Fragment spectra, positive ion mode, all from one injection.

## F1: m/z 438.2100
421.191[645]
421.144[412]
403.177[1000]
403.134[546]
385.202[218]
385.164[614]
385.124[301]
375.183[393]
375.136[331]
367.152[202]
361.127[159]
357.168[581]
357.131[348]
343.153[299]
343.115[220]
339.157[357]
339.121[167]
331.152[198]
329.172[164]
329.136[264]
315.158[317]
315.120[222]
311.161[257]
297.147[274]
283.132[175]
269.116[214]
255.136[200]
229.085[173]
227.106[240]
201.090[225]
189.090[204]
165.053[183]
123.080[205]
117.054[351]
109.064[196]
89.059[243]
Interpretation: Likely formula C22H28O8 ([M+NH4]+, ion C22H32NO8+). It comes off at 344 s.
Peak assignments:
89.059: C4H9O2+
109.064: C7H9O+
117.054: C5H9O3+
123.080: C8H11O+
165.053: C9H9O3+
189.090: C12H13O2+
201.090: C13H13O2+
227.106: C15H15O2+
229.085: C14H13O3+
255.136: C17H19O2+
297.147: C19H21O3+
315.158: C19H23O4+
329.136: C19H21O5+
329.172: C20H25O4+
331.152: C19H23O5+
339.121: C20H19O5+
339.157: C21H23O4+
343.115: C19H19O6+
343.153: C20H23O5+
357.131: C20H21O6+
357.168: C21H25O5+
361.127: C19H21O7+
367.152: C22H23O5+
385.164: C22H25O6+

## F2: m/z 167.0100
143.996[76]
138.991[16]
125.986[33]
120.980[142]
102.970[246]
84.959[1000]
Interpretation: Reads as calcium adduct ion (CaC3H8N2O2Na+). It comes off at 353 s.

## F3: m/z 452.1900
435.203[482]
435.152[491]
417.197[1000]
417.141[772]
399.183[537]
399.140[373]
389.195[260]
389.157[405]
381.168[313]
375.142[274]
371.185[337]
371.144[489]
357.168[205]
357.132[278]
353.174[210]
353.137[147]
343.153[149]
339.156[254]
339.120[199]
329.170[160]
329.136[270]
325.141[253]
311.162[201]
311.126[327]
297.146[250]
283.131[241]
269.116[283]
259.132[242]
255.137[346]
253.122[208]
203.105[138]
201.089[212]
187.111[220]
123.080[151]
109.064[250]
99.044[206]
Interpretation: Likely formula C22H26O9 ([M+NH4]+, ion C22H30NO9+). It comes off at 360 s.

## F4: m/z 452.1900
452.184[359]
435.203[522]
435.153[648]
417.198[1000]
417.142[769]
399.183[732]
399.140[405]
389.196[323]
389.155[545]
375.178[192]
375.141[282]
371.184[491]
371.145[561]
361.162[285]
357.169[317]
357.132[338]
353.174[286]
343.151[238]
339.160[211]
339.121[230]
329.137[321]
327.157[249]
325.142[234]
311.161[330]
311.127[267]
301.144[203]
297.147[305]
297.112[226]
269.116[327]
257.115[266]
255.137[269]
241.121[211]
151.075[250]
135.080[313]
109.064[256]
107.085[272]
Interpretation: Likely formula C22H26O9 ([M+NH4]+, ion C22H30NO9+). It comes off at 354 s.

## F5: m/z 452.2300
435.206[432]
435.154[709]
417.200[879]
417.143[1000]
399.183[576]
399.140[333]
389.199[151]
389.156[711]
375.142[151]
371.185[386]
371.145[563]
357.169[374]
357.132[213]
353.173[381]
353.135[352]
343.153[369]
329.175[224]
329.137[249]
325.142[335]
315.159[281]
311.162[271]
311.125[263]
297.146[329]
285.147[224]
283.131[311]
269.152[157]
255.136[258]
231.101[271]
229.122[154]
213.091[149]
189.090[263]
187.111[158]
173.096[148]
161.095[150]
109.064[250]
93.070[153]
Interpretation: Fragments with one fitting formula: 161.095 C11H13O+, 109.064 C7H9O+, 93.070 C7H9+. It comes off at 348 s.

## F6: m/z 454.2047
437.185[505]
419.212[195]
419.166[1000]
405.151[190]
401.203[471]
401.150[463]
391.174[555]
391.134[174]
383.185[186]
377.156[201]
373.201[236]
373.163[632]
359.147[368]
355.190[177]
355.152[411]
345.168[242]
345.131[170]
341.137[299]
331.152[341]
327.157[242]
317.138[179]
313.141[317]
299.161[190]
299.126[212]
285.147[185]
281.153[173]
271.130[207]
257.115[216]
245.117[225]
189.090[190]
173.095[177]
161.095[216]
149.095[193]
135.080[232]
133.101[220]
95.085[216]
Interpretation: The ion is C22H32NO9+. It comes off at 357 s.
Peak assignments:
95.085: C7H11+
133.101: C10H13+
135.080: C9H11O+
149.095: C10H13O+
161.095: C11H13O+
173.095: C12H13O+
189.090: C12H13O2+
245.117: C15H17O3+
281.153: C19H21O2+
285.147: C18H21O3+
313.141: C19H21O4+
317.138: C18H21O5+
327.157: C20H23O4+
331.152: C19H23O5+
341.137: C20H21O5+
345.131: C19H21O6+
345.168: C20H25O5+
355.152: C21H23O5+
359.147: C20H23O6+
373.163: C21H25O6+
391.174: C21H27O7+
401.203: C19H31NO8+•

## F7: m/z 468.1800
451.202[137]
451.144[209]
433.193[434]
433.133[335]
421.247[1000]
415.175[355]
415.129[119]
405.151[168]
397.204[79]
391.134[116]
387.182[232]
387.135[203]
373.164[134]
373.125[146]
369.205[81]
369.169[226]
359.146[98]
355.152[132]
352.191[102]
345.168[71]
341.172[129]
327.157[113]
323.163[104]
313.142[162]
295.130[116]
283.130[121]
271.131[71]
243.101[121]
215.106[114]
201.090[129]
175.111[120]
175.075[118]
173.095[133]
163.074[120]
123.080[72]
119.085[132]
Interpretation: Fragments with one fitting formula: 123.080 C8H11O+, 119.085 C9H11+. It comes off at 350 s.

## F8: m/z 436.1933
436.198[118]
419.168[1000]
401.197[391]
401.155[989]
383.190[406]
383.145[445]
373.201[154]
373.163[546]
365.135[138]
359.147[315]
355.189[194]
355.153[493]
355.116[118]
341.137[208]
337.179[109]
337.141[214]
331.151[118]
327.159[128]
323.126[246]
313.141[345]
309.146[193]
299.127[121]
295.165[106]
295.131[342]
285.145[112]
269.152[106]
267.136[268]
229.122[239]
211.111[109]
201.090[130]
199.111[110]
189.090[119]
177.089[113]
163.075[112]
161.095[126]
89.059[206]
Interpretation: Likely metal adduct ion. It comes off at 355 s.

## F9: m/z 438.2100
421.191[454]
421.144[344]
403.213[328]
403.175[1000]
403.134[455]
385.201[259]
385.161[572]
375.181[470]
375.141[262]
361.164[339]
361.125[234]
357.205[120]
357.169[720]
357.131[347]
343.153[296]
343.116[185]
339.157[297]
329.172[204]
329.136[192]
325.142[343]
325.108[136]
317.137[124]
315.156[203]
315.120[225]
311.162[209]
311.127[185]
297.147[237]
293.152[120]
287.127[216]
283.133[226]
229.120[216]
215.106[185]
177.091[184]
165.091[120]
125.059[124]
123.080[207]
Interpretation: Likely formula C22H28O8 ([M+NH4]+, ion C22H32NO8+). It comes off at 361 s.

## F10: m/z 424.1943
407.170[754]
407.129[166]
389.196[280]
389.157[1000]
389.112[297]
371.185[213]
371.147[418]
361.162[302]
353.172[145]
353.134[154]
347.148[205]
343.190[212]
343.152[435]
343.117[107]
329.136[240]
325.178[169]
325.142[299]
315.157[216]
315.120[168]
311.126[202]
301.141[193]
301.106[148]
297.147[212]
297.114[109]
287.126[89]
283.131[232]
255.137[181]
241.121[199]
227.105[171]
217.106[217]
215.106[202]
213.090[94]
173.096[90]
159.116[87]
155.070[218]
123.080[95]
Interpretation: Likely formula C21H26O8 ([M+NH4]+, ion C21H30NO8+). It comes off at 344 s.
Peak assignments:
123.080: C8H11O+
155.070: C8H11O3+
159.116: C12H15+
173.096: C12H13O+
213.090: C14H13O2+
215.106: C14H15O2+
217.106: C10H17O5+
227.105: C15H15O2+
241.121: C16H17O2+
255.137: C17H19O2+
283.131: C18H19O3+
287.126: C17H19O4+
297.147: C19H21O3+
301.141: C18H21O4+
311.126: C19H19O4+
315.120: C18H19O5+
315.157: C19H23O4+
325.142: C20H21O4+
329.136: C19H21O5+
343.117: C19H19O6+
343.152: C20H23O5+
347.148: C19H23O6+
361.162: C20H25O6+
371.147: C21H23O6+
389.157: C21H25O7+

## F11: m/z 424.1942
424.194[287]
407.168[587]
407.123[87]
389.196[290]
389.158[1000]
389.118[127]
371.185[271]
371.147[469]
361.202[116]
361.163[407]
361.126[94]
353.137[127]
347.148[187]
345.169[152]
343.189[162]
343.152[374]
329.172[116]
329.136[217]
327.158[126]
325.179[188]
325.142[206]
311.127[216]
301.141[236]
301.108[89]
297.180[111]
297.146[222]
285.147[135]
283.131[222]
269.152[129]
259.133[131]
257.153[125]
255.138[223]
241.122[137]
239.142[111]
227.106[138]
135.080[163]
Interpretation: Likely formula C21H26O8 ([M+NH4]+, ion C21H30NO8+). It comes off at 350 s.
Peak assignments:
135.080: C9H11O+
227.106: C15H15O2+
239.142: C17H19O+
241.122: C16H17O2+
255.138: C17H19O2+
257.153: C17H21O2+
269.152: C18H21O2+
283.131: C18H19O3+
285.147: C18H21O3+
301.141: C18H21O4+
311.127: C19H19O4+
325.142: C20H21O4+
327.158: C20H23O4+
329.136: C19H21O5+
329.172: C20H25O4+
343.152: C20H23O5+
345.169: C20H25O5+
347.148: C19H23O6+
353.137: C21H21O5+
361.126: C19H21O7+
361.163: C20H25O6+
371.147: C21H23O6+
389.158: C21H25O7+
407.168: C21H27O8+
424.194: C21H30NO8+ precursor

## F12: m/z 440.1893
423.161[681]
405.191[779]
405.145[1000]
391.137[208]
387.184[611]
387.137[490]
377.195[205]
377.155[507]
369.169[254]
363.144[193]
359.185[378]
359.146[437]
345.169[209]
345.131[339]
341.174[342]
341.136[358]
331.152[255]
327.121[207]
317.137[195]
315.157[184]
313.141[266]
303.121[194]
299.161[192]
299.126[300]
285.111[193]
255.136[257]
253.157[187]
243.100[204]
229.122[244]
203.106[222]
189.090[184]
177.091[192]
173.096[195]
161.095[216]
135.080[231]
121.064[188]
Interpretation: Likely formula C21H26O9 ([M+NH4]+, ion C21H30NO9+). It comes off at 343 s.

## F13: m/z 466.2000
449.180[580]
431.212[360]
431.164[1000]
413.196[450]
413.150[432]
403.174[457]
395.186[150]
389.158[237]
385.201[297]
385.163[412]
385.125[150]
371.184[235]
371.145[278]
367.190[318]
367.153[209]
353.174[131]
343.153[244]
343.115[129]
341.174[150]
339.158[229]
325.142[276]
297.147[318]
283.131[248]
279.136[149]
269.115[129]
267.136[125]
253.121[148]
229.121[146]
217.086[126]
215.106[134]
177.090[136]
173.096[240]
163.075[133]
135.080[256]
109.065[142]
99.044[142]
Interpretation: Reads as calcium adduct ion (CaC18H38N2O7S+). It comes off at 342 s.

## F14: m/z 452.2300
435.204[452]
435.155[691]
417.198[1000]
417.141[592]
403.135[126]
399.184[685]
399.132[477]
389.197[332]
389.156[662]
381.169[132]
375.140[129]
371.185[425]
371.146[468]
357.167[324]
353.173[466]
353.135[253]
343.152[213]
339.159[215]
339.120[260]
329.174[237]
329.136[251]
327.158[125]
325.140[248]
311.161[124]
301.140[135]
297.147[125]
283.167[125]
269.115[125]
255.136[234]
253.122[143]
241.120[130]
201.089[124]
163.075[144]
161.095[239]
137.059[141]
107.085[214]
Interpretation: Precursor loses NH3 to 435.204. Fragments with one fitting formula: 107.085 C8H11+. It comes off at 355 s.

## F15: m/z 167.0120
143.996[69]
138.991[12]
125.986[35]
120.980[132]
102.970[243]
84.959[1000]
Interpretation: Likely inorganic or metal-containing ion. It comes off at 347 s.

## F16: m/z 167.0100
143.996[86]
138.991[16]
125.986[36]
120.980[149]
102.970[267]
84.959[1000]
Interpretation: Reads as calcium adduct ion (CaC3H8N2O2Na+). It comes off at 359 s.

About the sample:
Source given for the study: environmental samples
Acquired on: Q Exactive
This injection: setting: Amazon rain-forest soil; extract: solid phase extraction (PPL), methanol; method: C18 reverse phase, positive mode, Q Exactive; material: soil dissolved organic matter
Data set: Soil DOM
Keywords: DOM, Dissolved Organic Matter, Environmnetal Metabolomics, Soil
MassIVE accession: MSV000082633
